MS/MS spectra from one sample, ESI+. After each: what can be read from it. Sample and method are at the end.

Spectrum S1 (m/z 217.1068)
55.055   8 C4H7+ (loss of C6H10O5); 83.049   12 C5H7O+ (loss of C5H10O4); 83.086   1; 85.065   1; 87.044   2; 89.023   3; 89.060   12 C4H9O2+ (loss of C6H8O3); 101.060   11 C5H9O2+ (loss of C5H8O3); 111.044   47 C6H7O2+ (loss of C4H10O3); 112.047   1; 113.060   1; 127.075   3 C7H11O2+ (loss of C3H6O3); 129.054   19 C6H9O3+ (loss of C4H8O2); 147.065   1; 155.070   71 C8H11O3+ (loss of C2H6O2); 156.073   3; 173.081   70 C8H13O4+ (loss of C2H4O); 174.084   3; 194.942   1; 199.096   8 C10H15O4+ (loss of H2O); 217.106   100 C10H17O5+ precursor
Call: Tentatively Lactone G (AA-DEG), O=C1CCCCC(=O)OCCOCCO1 (C10H16O5, [M+H]+). Observed at 2.1 min.
Structure candidates for C10H16O5 [M+H]+, most likely first: 0.63 Lactone G (AA-DEG), O=C1CCCCC(=O)OCCOCCO1 | 0.37 other

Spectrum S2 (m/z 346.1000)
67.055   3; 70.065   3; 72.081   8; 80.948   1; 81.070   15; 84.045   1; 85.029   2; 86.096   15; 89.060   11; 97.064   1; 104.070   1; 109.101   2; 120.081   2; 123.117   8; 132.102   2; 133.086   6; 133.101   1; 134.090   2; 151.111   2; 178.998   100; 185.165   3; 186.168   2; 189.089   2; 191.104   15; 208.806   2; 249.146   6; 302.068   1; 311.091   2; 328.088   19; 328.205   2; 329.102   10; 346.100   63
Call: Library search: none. No confident formula. By mass alone: 123.117 C9H15+, 89.060 C4H9O2+, 86.096 C5H12N+, 81.070 C6H9+, 72.081 C4H10N+. Observed at 2.1 min.

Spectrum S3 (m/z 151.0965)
55.018   8 C3H3O+ (loss of C3H12O3); 55.055   4 C4H7+ (loss of C2H8O4); 57.034   7 C3H5O+ (loss of C3H10O3); 67.055   19 C5H7+ (loss of CH8O4); 69.034   29 C4H5O+ (loss of C2H10O3); 69.070   5 C5H9+ (loss of CH6O4); 71.049   4 C4H7O+ (loss of C2H8O3); 79.054   7 C6H7+ (loss of H8O4); 81.070   27; 83.049   13 C5H7O+ (loss of CH8O3); 86.060   7; 87.004   6; 88.004   5; 89.060   100 C4H9O2+ (loss of C2H6O2); 90.063   2; 91.054   8; 93.070   10; 95.049   8; 95.085   2; 97.010   2; 99.003   2; 100.024   11; 104.070   6; 105.003   7; 105.070   14; 107.085   10; 109.065   7; 109.101   8; 118.035   5; 122.019   4; 123.080   3; 128.019   26; 129.020   3; 132.066   9; 133.101   10; 146.029   4
Call: C6H15O4+; most likely C6H14O4 as [M+H]+. No structure assigned. Observed at 2.1 min.
Structure candidates for C6H14O4 [M+H]+, most likely first: 0.32 Triethylene glycol, OCCOCCOCCO | 0.07 4-(1-hydroxyethoxy)butane-1,3-diol, CC(O)OCC(O)CCO | 0.61 other

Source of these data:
Source given for the study: environmental samples
Acquired on: Q Exactive
Preparation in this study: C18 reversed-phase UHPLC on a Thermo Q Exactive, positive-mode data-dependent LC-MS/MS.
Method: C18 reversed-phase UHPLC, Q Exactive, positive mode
Dataset: EMP 500 Metabolomics
